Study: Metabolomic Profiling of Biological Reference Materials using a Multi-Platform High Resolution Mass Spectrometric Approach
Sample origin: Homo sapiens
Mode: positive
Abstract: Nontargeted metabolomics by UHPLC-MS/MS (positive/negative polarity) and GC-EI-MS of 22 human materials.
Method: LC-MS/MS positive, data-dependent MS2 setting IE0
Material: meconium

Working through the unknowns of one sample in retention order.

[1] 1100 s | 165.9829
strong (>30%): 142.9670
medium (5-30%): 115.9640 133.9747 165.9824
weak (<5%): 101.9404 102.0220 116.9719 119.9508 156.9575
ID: Likely inorganic or metal-containing ion.

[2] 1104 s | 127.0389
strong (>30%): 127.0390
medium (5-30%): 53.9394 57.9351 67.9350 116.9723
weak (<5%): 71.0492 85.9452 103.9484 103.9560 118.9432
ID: Ion formula C6H7O3+; adduct and structure open.

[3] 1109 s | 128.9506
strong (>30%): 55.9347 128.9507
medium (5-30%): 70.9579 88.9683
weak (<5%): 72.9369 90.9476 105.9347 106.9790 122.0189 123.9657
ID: Likely inorganic or metal-containing ion.

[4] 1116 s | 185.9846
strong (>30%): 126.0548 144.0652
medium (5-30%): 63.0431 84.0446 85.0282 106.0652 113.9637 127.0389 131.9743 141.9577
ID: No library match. No confident formula.

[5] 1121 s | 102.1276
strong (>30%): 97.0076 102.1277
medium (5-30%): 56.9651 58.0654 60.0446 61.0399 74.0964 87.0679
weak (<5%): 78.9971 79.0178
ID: Ion formula probably C6H16N+.

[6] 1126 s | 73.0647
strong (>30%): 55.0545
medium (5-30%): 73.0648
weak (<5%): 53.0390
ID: Likely formula C4H8O ([M+H]+, ion C4H9O+).
Peaks:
  73.0648 = precursor
  55.0545 = C4H7+
Ranked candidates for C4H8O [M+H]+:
  Tetrahydrofuran, C1CCOC1: 0.34
  Butanone, CCC(C)=O: 0.08
  2-methylpropanal, CC(C)C=O: 0.06
  Cyclobutanol, OC1CCC1: 0.03
  other: 0.49

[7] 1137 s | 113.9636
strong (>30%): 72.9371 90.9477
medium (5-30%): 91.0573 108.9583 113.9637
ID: Probably not a sample metabolite as such: iron adduct ion, FeC2H4NO+.

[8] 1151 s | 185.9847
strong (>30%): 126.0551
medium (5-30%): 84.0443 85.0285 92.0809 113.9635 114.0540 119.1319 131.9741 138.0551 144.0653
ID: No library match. No confident formula.

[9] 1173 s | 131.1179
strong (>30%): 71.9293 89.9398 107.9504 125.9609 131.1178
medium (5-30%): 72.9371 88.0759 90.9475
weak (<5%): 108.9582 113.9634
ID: Ion formula C6H15N2O+; adduct and structure open. Much of the strong signal is not assigned to this ion.

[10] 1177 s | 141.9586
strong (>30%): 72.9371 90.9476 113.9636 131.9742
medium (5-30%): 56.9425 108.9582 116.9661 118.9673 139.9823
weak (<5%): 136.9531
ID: Likely inorganic or metal-containing ion.

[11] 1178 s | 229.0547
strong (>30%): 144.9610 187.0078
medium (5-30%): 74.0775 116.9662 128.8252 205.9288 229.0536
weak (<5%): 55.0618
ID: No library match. Candidate ion formulas, none certain: C12H15Cl2+ 0.16. Mass differences fit C3H6 to 187.0078.

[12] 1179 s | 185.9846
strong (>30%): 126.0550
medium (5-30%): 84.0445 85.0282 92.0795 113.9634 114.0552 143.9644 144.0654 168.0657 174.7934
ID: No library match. No confident formula.

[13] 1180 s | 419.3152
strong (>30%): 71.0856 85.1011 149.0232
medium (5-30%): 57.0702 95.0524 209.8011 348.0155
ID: Likely formula C26H42O4 ([M+H]+, ion C26H43O4+). Likely class: Benzene and substituted derivatives.
Peaks:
  149.0232 = C8H5O3+
  85.1011 = C6H13+
  71.0856 = C5H11+
  57.0702 = C4H9+
Ranked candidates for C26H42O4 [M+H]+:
  Diisononyl phthalate, CC(C)CCCCCCOC(=O)c1ccccc1C(=O)OCCCCCCC(C)C: 0.30
  Bis(3,5,5-trimethylhexyl) phthalate, CC(CCOC(=O)c1ccccc1C(=O)OCCC(C)CC(C)(C)C)CC(C)(C)C: 0.05
  bis(2,4-dimethylheptyl) benzene-1,2-dicarboxylate, CCCC(C)CC(C)COC(=O)c1ccccc1C(=O)OCC(C)CC(C)CCC: 0.03
  other: 0.62

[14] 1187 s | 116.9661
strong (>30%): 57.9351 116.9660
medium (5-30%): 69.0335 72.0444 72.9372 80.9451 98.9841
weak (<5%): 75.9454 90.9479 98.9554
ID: Likely inorganic or metal-containing ion.

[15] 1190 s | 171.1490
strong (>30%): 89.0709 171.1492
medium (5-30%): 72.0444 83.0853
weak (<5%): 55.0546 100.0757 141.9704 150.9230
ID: Likely formula C9H18N2O ([M+H]+, ion C9H19N2O+).
Peaks:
  171.1492 = precursor
  89.0709 = C3H9N2O+
  83.0853 = C6H11+
  72.0444 = C3H6NO+
Ranked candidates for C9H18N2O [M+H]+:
  3-Cyclohexyl-1,1-dimethylurea, CN(C)C(=O)NC1CCCCC1: 0.28
  other: 0.72

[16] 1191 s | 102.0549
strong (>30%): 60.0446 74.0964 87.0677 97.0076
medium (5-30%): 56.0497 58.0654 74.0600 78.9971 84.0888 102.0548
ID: Ion formula C4H8NO2+; adduct and structure open.

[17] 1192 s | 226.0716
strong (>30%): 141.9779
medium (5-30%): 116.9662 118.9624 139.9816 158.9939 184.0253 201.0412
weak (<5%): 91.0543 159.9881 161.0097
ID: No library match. Candidate ion formulas, none certain: C11H16NS2+ 0.41. Mass differences fit C3H6 to 184.0253.
